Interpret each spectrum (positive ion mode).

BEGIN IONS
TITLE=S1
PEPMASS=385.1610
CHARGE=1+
83.0605 1
101.0710 2 C4H9N2O+
135.0447 1
135.0664 17 C6H7N4+
257.1032 40 C13H13N4O2+
263.1249 2 C11H15N6O2+
285.0980 2 C14H13N4O3+
385.1617 100 precursor
END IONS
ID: Best ion formula, uncertain: C18H21N6O4+. RT 3.0 min.

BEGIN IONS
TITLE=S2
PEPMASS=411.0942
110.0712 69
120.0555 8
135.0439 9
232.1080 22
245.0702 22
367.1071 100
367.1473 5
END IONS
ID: Low-mass fragments fit 120.0555 C6H6N3+, 110.0712 C5H8N3+. Formula: undetermined. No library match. RT 3.0 min.

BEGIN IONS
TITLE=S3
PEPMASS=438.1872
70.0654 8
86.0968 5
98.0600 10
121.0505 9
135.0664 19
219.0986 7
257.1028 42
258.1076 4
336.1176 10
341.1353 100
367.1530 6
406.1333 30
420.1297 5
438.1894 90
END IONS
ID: Low-mass fragments fit 135.0664 C6H7N4+, 121.0505 C5H5N4+, 98.0600 C5H8NO+, 86.0968 C5H12N+, 70.0654 C4H8N+. Formula: undetermined. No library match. RT 3.0 min.

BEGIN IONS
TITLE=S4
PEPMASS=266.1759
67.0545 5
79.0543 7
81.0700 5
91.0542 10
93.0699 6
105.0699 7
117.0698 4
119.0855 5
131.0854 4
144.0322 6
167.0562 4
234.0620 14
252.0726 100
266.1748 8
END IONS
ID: Low-mass fragments fit 119.0855 C9H11+, 105.0699 C8H9+, 93.0699 C7H9+, 91.0542 C7H7+, 81.0700 C6H9+, 79.0543 C6H7+. Formula: undetermined. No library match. RT 3.0 min.

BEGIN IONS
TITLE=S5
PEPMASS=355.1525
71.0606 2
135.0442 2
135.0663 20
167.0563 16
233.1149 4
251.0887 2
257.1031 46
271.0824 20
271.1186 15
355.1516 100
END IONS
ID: Low-mass fragments fit 167.0563 C6H7N4O2+, 135.0663 C6H7N4+. Formula: undetermined. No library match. RT 3.0 min.

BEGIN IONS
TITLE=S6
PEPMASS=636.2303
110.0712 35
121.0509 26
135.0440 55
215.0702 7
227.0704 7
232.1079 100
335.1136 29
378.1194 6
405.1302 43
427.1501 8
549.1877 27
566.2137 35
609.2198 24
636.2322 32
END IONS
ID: Losses from the precursor: HCN to 609.2198. Low-mass fragments fit 121.0509 C5H5N4+, 110.0712 C5H8N3+. Tentative formulas, best first: C31H34N5O10+, score 0.31. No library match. RT 3.0 min.

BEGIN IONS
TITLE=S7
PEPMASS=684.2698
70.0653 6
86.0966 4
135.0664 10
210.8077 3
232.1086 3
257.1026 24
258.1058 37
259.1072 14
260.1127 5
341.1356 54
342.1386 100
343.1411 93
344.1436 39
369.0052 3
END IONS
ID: Low-mass fragments fit 135.0664 C6H7N4+, 70.0653 C4H8N+. Formula: undetermined. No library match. RT 3.0 min.

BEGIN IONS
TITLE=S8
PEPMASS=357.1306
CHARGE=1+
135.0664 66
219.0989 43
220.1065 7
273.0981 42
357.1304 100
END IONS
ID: Tentative formulas, best first: C16H17N6O4+, score 0.69. The first would be C16H16N6O4 as [M+H]+. Assuming C16H17N6O4+: assigned ions: 273.0981 C13H13N4O3+, 219.0989 C9H11N6O+, 135.0664 C6H7N4+. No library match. RT 3.0 min.

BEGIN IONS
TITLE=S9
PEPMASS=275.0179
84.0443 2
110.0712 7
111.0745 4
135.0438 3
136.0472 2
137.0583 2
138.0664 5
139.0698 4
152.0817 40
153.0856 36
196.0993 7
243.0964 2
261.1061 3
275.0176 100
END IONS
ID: Low-mass fragments fit 138.0664 C6H8N3O+, 110.0712 C5H8N3+. Formula: undetermined. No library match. RT 3.0 min.

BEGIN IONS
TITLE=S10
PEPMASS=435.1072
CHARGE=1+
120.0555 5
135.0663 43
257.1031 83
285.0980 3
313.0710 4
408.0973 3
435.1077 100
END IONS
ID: Low-mass fragments fit 135.0663 C6H7N4+, 120.0555 C6H6N3+. Formula: undetermined. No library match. RT 3.0 min.

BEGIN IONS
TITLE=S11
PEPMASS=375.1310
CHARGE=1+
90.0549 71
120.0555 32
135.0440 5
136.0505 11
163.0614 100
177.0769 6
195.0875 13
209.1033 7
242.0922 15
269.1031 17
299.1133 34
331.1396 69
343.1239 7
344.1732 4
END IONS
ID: Low-mass fragments fit 120.0555 C6H6N3+, 90.0549 C3H8NO2+. Formula: undetermined. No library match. RT 3.1 min.

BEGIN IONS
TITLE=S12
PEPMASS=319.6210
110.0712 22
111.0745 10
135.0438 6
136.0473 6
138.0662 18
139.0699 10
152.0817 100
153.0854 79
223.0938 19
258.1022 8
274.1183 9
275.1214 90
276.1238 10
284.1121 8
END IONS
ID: Low-mass fragments fit 110.0712 C5H8N3+. Formula: undetermined. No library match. RT 3.1 min.

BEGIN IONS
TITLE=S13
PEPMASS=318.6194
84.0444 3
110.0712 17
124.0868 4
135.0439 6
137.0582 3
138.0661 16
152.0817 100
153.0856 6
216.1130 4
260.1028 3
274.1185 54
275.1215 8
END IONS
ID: Low-mass fragments fit 110.0712 C5H8N3+. Formula: undetermined. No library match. RT 3.1 min.

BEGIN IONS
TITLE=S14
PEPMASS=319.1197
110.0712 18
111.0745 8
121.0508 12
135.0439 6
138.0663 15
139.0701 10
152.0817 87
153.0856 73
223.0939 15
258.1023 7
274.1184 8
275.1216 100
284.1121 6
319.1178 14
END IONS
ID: Low-mass fragments fit 152.0817 C7H10N3O+, 138.0663 C6H8N3O+, 121.0508 C5H5N4+, 110.0712 C5H8N3+. Formula: undetermined. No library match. RT 3.1 min.

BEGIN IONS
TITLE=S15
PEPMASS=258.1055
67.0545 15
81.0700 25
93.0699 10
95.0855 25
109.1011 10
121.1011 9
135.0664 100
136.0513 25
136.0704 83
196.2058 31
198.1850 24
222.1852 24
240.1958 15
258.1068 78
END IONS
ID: Low-mass fragments fit 135.0664 C6H7N4+, 93.0699 C7H9+, 67.0545 C5H7+. Formula: undetermined. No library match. RT 3.1 min.

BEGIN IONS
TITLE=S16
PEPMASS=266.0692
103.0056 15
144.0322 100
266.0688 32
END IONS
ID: Tentative formulas, best first: C12H13ClN3O2+, score 0.87. The first would be C12H12ClN3O2 as [M+H]+. Assuming C12H13ClN3O2+: main product ions: 144.0322 C5H7ClN3+, 103.0056 C3H4ClN2+. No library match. RT 3.1 min.

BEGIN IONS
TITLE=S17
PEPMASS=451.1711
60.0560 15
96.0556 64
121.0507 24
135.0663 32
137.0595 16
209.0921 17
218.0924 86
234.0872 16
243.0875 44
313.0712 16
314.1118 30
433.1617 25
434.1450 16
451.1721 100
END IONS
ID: Losses from the precursor: NH3 to 434.1450. Low-mass fragments fit 135.0663 C6H7N4+, 121.0507 C5H5N4+, 96.0556 C4H6N3+. Tentative formulas, best first: C22H23N6O5+, score 0.21. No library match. RT 3.1 min.

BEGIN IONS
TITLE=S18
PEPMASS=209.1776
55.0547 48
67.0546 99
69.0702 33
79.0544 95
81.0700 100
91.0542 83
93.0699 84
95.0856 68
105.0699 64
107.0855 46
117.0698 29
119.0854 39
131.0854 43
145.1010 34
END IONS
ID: Formula: undetermined. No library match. RT 3.1 min.

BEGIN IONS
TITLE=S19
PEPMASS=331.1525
57.0452 6 C2H5N2+
74.0715 100
110.0712 9 C5H8N3+
136.0505 16 C6H6N3O+
163.0613 3
232.1080 20 C12H14N3O2+ loss of C3H5N3O
258.0872 13 C13H12N3O3+ loss of C2H7N3
END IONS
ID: Likely formula C15H18N6O3 ([M+H]+, ion C15H19N6O3+). Likely class: Benzodioxoles. RT 3.1 min.
Candidates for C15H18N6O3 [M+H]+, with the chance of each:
- CNC(N)=NC(=O)Nc1nc(Cc2ccc3c(c2)OCO3)cn1C, p=50%
- CN(C(=N)N)C(=O)Nc1nc(Cc2ccc3c(c2)OCO3)cn1C (in silico), p=6%
- not listed, p=44%

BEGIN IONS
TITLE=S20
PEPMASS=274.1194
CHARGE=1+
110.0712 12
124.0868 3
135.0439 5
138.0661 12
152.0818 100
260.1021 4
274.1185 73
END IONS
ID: Low-mass fragments fit 152.0818 C7H10N3O+, 138.0661 C6H8N3O+, 110.0712 C5H8N3+. Tentative formulas, best first: C14H16N3O3+, score 0.35. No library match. RT 3.1 min.

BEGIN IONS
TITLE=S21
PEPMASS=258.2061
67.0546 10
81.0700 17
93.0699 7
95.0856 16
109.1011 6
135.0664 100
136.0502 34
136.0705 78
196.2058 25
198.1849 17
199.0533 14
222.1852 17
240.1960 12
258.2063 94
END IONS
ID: Best ion formula, uncertain: C14H28NO3+. This scan alone may not settle the call. RT 3.1 min.

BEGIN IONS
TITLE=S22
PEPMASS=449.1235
135.0446 3
135.0664 34 C6H7N4+
257.1032 62
327.0867 4 C11H15N6O4S+
341.1357 5 C16H17N6O3+
418.0811 4 C17H16N5O6S+ loss of CH5N
449.1228 100 precursor
END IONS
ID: [M+H]+ of C18H20N6O6S; a weak lead is CN1C(=O)C(=Nc2nc(Cc3ccc4c(c3)OCO4)cn2C)NC1=NCCS(=O)(=O)O or something close to it. Likely class: Carboxylic acids and derivatives. RT 3.1 min.
Candidates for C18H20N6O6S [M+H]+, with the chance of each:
- CN1C(=O)C(=Nc2nc(Cc3ccc4c(c3)OCO4)cn2C)NC1=NCCS(=O)(=O)O, p=46%
- not listed, p=54%

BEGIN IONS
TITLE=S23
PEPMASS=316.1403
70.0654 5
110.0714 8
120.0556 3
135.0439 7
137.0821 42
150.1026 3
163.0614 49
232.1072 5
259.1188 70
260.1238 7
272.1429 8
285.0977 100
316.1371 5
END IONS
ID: Losses from the precursor: CH5N to 285.0977. Tentative formulas, best first: C15H18N5O3+, score 0.58. The first would be C15H17N5O3 as [M+H]+. Assuming C15H18N5O3+: main product ions: 285.0977 C14H13N4O3+, 259.1188 C13H15N4O2+, 232.1072 C12H14N3O2+, 163.0614 C7H7N4O+, 137.0821 C6H9N4+, 135.0439 C8H7O2+, 110.0714 C5H8N3+, 70.0654 C4H8N+. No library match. RT 3.1 min.

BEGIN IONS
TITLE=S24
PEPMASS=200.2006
55.0547 28 C4H7+
67.0545 34 C5H7+
69.0702 20 C5H9+
79.0544 5 C6H7+
81.0700 40 C6H9+
83.0856 37 C6H11+
95.0855 44 C7H11+
97.1011 10 C7H13+
109.1011 25 C8H13+ loss of C4H13NO
123.1166 6 C9H15+ loss of C3H11NO
170.0961 19
182.0963 100
182.1902 90 C12H24N+ loss of H2O
200.2007 11 precursor
END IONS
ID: Best ion formula, uncertain: C12H26NO+. RT 3.2 min.

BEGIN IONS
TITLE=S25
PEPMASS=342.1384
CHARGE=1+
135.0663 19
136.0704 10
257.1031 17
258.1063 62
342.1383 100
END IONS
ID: Low-mass fragments fit 135.0663 C6H7N4+. Tentative formulas, best first: C17H20N5OS+, score 0.25. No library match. RT 3.2 min.

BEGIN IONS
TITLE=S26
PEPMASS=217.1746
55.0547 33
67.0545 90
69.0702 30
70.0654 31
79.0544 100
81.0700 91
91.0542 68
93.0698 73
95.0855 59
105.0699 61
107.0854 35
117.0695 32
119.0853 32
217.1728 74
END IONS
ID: Low-mass fragments fit 70.0654 C4H8N+, 69.0702 C5H9+. Formula: undetermined. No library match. RT 3.2 min.

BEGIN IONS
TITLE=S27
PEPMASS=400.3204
67.0546 63 C5H7+
79.0544 55 C6H7+
81.0700 77 C6H9+
91.0542 62 C7H7+
93.0698 53 C7H9+
95.0855 51 C7H11+
105.0699 41 C8H9+
117.0699 34 C9H9+
119.0854 38 C9H11+
131.0853 71 C10H11+
135.0664 36
145.1010 35 C11H13+
258.1064 84
400.3203 100 precursor
END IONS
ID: The ion is C26H42NO2+. RT 3.2 min.

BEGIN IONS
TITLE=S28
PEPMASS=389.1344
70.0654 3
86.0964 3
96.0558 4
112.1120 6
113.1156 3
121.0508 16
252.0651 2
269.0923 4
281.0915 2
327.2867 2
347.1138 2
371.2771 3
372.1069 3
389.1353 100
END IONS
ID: Losses from the precursor: NH3 to 372.1069. Low-mass fragments fit 121.0508 C5H5N4+, 112.1120 C7H14N+, 96.0558 C4H6N3+, 86.0964 C5H12N+, 70.0654 C4H8N+. Formula: undetermined. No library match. RT 3.2 min.

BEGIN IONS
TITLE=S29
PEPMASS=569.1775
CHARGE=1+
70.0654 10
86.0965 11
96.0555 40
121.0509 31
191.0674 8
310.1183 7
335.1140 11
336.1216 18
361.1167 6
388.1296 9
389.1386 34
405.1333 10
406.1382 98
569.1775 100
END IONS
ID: Low-mass fragments fit 121.0509 C5H5N4+, 96.0555 C4H6N3+, 86.0965 C5H12N+, 70.0654 C4H8N+. Tentative formulas, best first: C29H25N6O7+, score 0.24. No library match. RT 3.2 min.

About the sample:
Source given for the study: environmental samples
Mass spectrometer: Q Exactive
Method: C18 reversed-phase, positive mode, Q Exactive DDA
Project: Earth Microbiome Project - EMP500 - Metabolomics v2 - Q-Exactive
